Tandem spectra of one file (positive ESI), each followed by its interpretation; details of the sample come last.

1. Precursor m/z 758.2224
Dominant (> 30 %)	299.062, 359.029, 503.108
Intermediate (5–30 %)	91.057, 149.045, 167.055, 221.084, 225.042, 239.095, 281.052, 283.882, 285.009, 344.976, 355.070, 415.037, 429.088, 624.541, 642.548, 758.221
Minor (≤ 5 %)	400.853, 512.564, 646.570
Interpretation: Likely siloxane background ion. Confidence 0.95. RT = 194 s

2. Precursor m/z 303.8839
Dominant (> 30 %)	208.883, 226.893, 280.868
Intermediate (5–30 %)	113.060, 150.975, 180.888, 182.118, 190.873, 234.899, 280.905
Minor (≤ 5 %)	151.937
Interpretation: Likely inorganic or metal-containing ion. Confidence 0.80. RT = 195 s

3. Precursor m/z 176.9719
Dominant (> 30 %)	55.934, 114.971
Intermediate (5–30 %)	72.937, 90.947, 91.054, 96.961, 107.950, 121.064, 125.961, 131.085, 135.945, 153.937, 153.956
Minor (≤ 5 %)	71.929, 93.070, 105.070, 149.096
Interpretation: Likely inorganic or metal-containing ion. Confidence 0.80. RT = 197 s

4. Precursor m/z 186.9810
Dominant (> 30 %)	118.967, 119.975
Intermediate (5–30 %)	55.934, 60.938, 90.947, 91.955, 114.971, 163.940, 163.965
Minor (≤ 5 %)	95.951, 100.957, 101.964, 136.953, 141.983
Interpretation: Likely inorganic or metal-containing ion. Confidence 0.80. RT = 198 s

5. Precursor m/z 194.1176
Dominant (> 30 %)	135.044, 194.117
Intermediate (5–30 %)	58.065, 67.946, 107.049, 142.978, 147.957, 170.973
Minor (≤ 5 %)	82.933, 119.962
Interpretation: Ion C11H16NO2+, likely [M]+ of C11H16NO2; structure open. Confidence 0.84. RT = 198 s.
Chance of each structure for C11H16NO2 [M]+: (4-carboxyphenyl)methyl-trimethylazanium, C[N+](C)(C)Cc1ccc(C(=O)O)cc1, p=55% | (3-carboxyphenyl)methyl-trimethylazanium, C[N+](C)(C)Cc1cccc(C(=O)O)c1, p=6% | not listed, p=39%
Assigned peaks: 58.065 C3H8N+ (C8H8O2 lost) | 107.049 C7H7O+ (C4H9NO lost) | 135.044 C8H7O2+ (C3H9N lost) | 194.117 C11H16NO2+ (precursor)

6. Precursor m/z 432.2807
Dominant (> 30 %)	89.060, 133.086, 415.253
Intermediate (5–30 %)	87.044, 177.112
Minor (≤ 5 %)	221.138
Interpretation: Likely Nonaethylene glycol, OCCOCCOCCOCCOCCOCCOCCOCCOCCO (C18H38O10, [M+NH4]+). Likely class: Organooxygen compounds. Confidence 0.88. RT = 207 s.
Chance of each structure for C18H38O10 [M+NH4]+: Nonaethylene glycol, OCCOCCOCCOCCOCCOCCOCCOCCOCCO, p=88% | not listed, p=12%
Assigned peaks: 87.044 C4H7O2+ | 89.060 C4H9O2+ | 133.086 C6H13O3+ | 177.112 C8H17O4+ | 221.138 C10H21O5+ | 415.253 C18H39O10+ (NH3 lost)

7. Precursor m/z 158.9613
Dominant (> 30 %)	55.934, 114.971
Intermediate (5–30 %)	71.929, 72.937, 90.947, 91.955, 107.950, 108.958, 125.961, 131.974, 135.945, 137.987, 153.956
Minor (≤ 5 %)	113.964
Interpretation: Likely inorganic or metal-containing ion. Confidence 0.80. RT = 209 s

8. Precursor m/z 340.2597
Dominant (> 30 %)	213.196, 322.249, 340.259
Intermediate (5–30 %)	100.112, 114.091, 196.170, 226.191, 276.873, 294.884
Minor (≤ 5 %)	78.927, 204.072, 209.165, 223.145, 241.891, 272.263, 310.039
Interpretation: Ion C18H34N3O3+, likely [M+H]+ of C18H33N3O3; structure open. Confidence 0.88. RT = 214 s.
Chance of each structure for C18H33N3O3 [M+H]+: O=C1CCCCCNC(=O)CCCCC(=O)NCCCCCCN1 (in silico), p=17% | O=C1CCCCCNC(=O)CCCCCNC(=O)CCCCCN1, p=12% | not listed, p=71%
Assigned peaks: 100.112 C6H14N+ | 114.091 C6H12NO+ | 196.170 C12H22NO+ (C6H12N2O2 lost) | 209.165 C12H21N2O+ (C6H13NO2 lost) | 213.196 C12H25N2O+ (C6H9NO2 lost) | 223.145 C12H19N2O2+ (C6H15NO lost) | 226.191 C12H24N3O+ (C6H10O2 lost) | 322.249 C18H32N3O2+ (H2O lost) | 340.259 C18H34N3O3+ (precursor)

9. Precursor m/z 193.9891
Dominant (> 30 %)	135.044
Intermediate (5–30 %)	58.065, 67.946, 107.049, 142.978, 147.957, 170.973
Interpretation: Probably not a sample metabolite as such: calcium adduct ion, CaC4H9NO3Cl+. Confidence 0.58. RT = 216 s

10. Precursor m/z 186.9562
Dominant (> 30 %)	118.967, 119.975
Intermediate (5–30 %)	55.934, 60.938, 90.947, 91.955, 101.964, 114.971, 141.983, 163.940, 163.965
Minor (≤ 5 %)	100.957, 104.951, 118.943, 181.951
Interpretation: Likely inorganic or metal-containing ion. Confidence 0.80. RT = 220 s

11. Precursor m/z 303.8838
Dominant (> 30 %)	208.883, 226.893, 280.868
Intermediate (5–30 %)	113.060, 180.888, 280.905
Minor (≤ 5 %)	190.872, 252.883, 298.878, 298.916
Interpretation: Likely inorganic or metal-containing ion. Confidence 0.80. RT = 220 s

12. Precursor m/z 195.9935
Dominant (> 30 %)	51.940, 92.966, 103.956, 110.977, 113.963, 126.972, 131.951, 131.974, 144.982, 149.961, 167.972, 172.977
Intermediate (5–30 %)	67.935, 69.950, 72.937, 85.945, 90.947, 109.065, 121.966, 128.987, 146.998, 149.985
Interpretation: Likely inorganic or metal-containing ion. Confidence 0.80. RT = 229 s

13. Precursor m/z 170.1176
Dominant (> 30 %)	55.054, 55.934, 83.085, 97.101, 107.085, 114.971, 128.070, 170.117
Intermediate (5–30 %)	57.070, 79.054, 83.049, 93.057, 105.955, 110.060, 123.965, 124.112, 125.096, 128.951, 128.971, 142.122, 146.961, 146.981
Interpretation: Ion C9H16NO2+, likely [M+H]+ of C9H15NO2; structure open. Confidence 0.83. RT = 231 s.
Assigned peaks: 55.054 C4H7+ (C5H9NO2 lost) | 57.070 C4H9+ (C5H7NO2 lost) | 79.054 C6H7+ (C3H9NO2 lost) | 83.049 C5H7O+ (C4H9NO lost) | 83.085 C6H11+ (C3H5NO2 lost) | 93.057 C6H7N+• | 97.101 C7H13+ (C2H3NO2 lost) | 107.085 C8H11+ (CH5NO2 lost) | 110.060 C6H8NO+ (C3H8O lost) | 124.112 C8H14N+ (CH2O2 lost) | 125.096 C8H13O+ (CH3NO lost) | 128.070 C6H10NO2+ (C3H6 lost) | 142.122 C8H16NO+ (CO lost) | 170.117 C9H16NO2+ (precursor)

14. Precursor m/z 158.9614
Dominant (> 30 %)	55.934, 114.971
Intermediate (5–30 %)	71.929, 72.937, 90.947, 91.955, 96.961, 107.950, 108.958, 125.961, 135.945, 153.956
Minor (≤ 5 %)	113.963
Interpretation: Likely inorganic or metal-containing ion. Confidence 0.80. RT = 232 s

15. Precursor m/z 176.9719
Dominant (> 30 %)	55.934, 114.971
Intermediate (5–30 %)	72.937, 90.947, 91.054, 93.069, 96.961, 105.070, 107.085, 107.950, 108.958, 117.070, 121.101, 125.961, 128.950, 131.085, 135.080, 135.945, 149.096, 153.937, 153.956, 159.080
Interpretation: Likely inorganic or metal-containing ion. Confidence 0.80. RT = 233 s

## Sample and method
Acquired on: Orbitrap Fusion Lumos
Run details: run type: blank; method: positive mode, MS2, Orbitrap Fusion Lumos
Dataset: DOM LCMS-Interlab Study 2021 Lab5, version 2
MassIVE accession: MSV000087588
